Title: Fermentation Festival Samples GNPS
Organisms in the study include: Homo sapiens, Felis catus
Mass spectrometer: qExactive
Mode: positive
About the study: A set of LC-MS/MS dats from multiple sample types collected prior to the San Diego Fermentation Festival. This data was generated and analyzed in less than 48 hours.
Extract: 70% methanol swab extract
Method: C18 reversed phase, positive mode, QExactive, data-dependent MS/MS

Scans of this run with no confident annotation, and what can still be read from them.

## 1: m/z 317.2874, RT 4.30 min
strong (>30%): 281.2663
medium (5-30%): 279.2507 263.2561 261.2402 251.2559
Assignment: Tentative composition C18H38NO3+. What was isolated is the M+1 isotope of that ion.

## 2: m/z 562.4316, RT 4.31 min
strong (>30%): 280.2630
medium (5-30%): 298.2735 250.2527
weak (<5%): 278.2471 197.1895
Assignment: Unassigned.

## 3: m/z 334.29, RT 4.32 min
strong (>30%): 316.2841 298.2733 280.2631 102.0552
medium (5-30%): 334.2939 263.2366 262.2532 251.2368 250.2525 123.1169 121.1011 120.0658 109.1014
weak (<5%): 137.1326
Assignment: Low-mass fragments fit 123.1169 C9H15+, 121.1011 C9H13+, 120.0658 C4H10NO3+, 109.1014 C8H13+, 102.0552 C4H8NO2+.

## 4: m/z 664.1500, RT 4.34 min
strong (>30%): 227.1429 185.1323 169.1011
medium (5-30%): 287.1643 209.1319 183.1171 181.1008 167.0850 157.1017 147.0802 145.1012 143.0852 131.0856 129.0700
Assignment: Low-mass fragments fit 169.1011 C13H13+, 157.1017 C12H13+, 145.1012 C11H13+, 143.0852 C11H11+, 131.0856 C10H11+, 129.0700 C10H9+.

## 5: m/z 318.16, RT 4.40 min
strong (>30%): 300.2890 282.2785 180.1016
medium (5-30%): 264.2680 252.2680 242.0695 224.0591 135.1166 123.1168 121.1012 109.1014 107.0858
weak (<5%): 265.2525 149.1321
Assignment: Low-mass fragments fit 135.1166 C10H15+, 123.1168 C9H15+, 121.1012 C9H13+, 109.1014 C8H13+, 107.0858 C8H11+.

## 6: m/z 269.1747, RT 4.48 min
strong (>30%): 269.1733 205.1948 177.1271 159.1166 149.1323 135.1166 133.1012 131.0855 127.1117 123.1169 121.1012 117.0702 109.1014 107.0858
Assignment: Low-mass fragments fit 149.1323 C11H17+, 135.1166 C10H15+, 133.1012 C10H13+, 127.1117 C8H15O+, 123.1169 C9H15+, 121.1012 C9H13+, 109.1014 C8H13+, 107.0858 C8H11+.

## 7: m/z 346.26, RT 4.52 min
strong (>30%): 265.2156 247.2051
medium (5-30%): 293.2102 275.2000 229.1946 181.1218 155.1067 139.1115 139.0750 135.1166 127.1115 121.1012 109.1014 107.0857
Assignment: Low-mass fragments fit 155.1067 C9H15O2+, 139.1115 C9H15O+, 135.1166 C10H15+, 127.1115 C8H15O+, 121.1012 C9H13+, 109.1014 C8H13+, 107.0857 C8H11+.

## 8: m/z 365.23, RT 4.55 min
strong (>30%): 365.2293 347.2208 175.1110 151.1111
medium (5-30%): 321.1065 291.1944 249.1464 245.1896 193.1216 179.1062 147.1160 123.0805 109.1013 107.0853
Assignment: Low-mass fragments fit 147.1160 C11H15+, 123.0805 C8H11O+, 109.1013 C8H13+, 107.0853 C8H11+.
